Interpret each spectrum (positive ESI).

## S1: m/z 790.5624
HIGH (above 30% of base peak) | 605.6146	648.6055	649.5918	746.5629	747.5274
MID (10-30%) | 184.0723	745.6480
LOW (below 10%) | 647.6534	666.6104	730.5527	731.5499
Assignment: Best ion formula, uncertain: C42H81NO10P+. Elutes at 19.5 min.

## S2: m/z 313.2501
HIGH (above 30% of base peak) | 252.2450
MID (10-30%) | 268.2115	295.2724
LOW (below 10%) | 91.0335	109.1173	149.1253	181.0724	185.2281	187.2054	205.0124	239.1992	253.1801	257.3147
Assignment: Tentative formulas, best first: C17H33N2O3+, score 0.11. Elutes at 3.1 min.

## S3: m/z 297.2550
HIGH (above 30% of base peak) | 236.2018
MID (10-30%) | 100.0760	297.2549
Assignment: Small ions: 100.0760 C5H10NO+. Tentative formulas, best first: C17H33N2O2+, score 0.46. Elutes at 3.7 min.

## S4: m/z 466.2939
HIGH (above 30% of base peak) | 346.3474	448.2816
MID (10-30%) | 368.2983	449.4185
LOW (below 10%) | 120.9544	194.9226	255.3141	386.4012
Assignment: Tentative formulas, best first: C25H44N3OS2+, score 0.09. Elutes at 8.2 min.

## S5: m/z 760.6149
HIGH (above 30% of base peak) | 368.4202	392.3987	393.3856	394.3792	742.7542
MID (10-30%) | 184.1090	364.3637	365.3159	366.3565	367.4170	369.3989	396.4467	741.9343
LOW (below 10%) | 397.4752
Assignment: Best ion formula, uncertain: C43H85NO7P+. The selected precursor is its M+2 isotope peak. Elutes at 24.1 min.

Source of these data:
Species: Homo sapiens
Acquired on: LTQ Orbitrap Velos
Material: cells
Strain: HEK293T
Time: 48 h
Treatment: viral protein NSP11 plasmid
Study: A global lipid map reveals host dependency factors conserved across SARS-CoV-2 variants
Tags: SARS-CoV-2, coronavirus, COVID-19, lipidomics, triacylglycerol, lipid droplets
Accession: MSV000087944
